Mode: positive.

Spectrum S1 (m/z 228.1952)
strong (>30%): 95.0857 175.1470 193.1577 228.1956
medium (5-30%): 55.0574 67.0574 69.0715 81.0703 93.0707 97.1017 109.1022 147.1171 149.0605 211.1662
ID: Ion formula C13H26NO2+; adduct and structure open. Likely class: Fatty Acyls. Estimated probability 1.00. RT 18.2 min.
Fragment ions: m/z 81.0703 C6H9+ | m/z 93.0707 C7H9+ | m/z 95.0857 C7H11+ | m/z 97.1017 C7H13+ | m/z 109.1022 C8H13+ | m/z 147.1171 C11H15+ loss of C2H11NO2 | m/z 193.1577 C13H21O+ loss of H2O + NH3 | m/z 228.1956 C13H26NO2+ (precursor)

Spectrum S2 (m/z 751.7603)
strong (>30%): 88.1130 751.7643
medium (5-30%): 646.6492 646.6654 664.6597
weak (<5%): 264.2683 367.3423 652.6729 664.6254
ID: Ranked ion formulas (unconfirmed): C48H99N2O3+ (58% of fragment height). Small ions: 88.1130 C5H14N+. RT 9.1 min.

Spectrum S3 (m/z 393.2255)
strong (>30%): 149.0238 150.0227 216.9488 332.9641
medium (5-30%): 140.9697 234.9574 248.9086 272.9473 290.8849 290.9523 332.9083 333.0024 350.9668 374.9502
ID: Ion formula probably C22H33O6+. Some main peaks are unassigned, so the spectrum may be mixed. RT 18.4 min.

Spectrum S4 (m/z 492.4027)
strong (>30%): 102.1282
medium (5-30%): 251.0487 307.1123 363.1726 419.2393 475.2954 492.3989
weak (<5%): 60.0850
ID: Ranked ion formulas (unconfirmed): C30H54NO4+ (38% of fragment height). Small ions: 102.1282 C6H16N+. RT 8.9 min.

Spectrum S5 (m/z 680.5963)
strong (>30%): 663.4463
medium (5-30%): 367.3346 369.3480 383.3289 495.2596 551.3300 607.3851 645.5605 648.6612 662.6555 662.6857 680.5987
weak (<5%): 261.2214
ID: Ion formula probably C45H78NO3+. This scan alone may not settle the call. Some main peaks are unassigned, so the spectrum may be mixed. RT 9.3 min.

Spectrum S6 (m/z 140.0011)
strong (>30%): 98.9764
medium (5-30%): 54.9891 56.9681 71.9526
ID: Likely inorganic or metal-containing ion. Estimated probability 0.80. RT 18.3 min.

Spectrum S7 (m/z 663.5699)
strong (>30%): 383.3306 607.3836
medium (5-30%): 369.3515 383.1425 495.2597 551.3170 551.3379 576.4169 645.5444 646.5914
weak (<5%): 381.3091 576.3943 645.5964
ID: Ion formula probably C45H75O3+. This scan alone may not settle the call. Estimated probability 0.62. RT 9.3 min.
Fragment ions: m/z 369.3515 C27H45+ | m/z 383.3306 C27H43O+

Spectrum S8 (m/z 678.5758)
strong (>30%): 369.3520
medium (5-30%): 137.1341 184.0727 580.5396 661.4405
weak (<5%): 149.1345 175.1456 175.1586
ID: Tentatively the lipid CE 18:4;O (C45H72O3, [M+NH4]+). This scan alone may not settle the call. Estimated probability 0.62. RT 9.6 min.
Fragment ions: m/z 369.3520 C27H45+

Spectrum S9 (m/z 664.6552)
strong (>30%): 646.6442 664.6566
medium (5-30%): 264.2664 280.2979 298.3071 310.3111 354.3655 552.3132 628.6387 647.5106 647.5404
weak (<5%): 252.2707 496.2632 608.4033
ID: Ion formula probably C43H86NO3+. This scan alone may not settle the call. RT 8.9 min.

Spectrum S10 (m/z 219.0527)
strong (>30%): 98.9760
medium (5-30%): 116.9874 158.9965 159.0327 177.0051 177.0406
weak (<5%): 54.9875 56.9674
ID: Likely metal adduct ion. Estimated probability 0.60. RT 18.0 min.

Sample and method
Run details: run type: pooled QC
Title: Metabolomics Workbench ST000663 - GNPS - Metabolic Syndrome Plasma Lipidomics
